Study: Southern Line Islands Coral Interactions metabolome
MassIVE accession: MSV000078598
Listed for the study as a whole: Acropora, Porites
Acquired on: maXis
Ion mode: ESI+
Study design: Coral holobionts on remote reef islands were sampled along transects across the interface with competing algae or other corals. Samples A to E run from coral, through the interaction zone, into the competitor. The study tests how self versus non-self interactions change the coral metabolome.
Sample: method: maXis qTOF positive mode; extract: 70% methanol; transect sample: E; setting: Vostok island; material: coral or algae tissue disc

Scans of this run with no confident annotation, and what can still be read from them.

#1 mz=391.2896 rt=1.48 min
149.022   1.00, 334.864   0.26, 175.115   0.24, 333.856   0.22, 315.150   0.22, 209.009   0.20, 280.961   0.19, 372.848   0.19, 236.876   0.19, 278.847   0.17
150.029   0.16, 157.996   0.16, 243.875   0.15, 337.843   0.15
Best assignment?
Best ion formula, uncertain: C24H39O4+. A better scan would help confirm this. Much of the strong signal is not assigned to this ion.

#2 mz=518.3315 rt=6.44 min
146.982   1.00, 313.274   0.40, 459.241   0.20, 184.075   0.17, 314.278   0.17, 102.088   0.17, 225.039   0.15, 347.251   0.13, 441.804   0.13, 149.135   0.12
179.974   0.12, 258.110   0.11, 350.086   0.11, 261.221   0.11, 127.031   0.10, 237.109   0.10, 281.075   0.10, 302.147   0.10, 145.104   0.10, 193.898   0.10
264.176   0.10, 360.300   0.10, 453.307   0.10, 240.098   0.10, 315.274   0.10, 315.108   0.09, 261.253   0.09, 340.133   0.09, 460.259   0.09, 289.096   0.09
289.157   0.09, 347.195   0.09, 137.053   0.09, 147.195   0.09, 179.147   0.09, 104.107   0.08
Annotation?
Best ion formula, uncertain: C26H49NO7P+. A better scan would help confirm this.

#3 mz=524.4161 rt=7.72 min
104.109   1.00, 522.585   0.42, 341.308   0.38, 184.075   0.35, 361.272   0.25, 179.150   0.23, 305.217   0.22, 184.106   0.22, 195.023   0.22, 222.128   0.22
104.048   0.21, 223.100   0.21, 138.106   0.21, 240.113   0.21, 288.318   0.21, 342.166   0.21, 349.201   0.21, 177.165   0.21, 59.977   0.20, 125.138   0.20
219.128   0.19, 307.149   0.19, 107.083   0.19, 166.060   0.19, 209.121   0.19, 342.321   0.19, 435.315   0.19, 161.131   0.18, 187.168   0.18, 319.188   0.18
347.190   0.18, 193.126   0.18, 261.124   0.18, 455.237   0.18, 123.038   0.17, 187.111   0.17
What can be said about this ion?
Best ion formula, uncertain: C27H59NO6P+. A better scan would help confirm this.

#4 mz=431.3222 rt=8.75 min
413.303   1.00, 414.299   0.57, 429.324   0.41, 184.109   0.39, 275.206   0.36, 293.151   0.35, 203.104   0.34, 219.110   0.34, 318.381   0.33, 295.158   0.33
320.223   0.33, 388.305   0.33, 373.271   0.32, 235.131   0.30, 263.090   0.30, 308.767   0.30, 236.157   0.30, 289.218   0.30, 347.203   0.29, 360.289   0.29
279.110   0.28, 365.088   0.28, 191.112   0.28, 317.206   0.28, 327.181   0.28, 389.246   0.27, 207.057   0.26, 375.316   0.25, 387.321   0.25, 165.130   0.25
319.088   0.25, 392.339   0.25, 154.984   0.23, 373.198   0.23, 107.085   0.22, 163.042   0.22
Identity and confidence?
Best ion formula, uncertain: C27H43O4+. This spectrum alone may not be enough to confirm it. Much of the strong signal is not assigned to this ion.

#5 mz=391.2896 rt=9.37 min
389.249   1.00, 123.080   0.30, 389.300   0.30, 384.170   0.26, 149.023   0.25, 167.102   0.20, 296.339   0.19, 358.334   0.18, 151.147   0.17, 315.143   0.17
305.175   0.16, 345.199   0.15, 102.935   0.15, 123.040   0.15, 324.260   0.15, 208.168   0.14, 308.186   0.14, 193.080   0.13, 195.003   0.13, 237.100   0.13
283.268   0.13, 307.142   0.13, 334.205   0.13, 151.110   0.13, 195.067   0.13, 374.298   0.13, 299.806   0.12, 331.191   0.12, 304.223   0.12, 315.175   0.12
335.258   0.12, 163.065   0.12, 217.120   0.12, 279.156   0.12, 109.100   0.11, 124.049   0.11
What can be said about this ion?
Best ion formula, uncertain: C24H39O4+. A better scan would help confirm this. Much of the strong signal is not assigned to this ion.
